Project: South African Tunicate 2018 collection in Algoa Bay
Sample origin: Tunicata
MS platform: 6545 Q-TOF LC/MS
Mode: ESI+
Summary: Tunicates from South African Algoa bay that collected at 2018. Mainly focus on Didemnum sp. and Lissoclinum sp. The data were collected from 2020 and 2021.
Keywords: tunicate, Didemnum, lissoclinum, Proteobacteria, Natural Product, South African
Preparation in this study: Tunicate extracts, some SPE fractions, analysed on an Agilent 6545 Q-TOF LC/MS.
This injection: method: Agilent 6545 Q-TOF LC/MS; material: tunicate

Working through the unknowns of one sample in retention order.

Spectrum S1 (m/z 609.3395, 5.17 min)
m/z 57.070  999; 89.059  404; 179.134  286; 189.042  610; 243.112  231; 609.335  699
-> Best ion formula, uncertain: C34H50NaO8+. This scan alone may not settle the call.
Assigned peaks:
57.070 C4H9+
609.335 C34H50NaO8+ precursor

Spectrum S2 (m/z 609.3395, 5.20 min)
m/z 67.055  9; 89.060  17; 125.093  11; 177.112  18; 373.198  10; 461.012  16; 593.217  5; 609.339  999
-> Best ion formula, uncertain: C34H50NaO8+.
Assigned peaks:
67.055 C5H7+
125.093 C6H14NaO+
373.198 C20H30NaO5+
609.339 C34H50NaO8+ precursor

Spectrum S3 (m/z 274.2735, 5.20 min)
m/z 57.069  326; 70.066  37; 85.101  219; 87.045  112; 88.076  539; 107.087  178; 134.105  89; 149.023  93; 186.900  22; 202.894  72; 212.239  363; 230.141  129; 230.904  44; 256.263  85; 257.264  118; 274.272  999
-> Best ion formula, uncertain: C16H36NO2+. This scan alone may not settle the call.
Possible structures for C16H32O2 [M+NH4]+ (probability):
Palmitic acid, CCCCCCCCCCCCCCCC(=O)O (30%)
none of these (70%)
Assigned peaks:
57.069 C4H9+
70.066 C4H8N+
85.101 C6H13+
88.076 C4H10NO+
256.263 C16H34NO+ (H2O lost)
274.272 C16H36NO2+ precursor
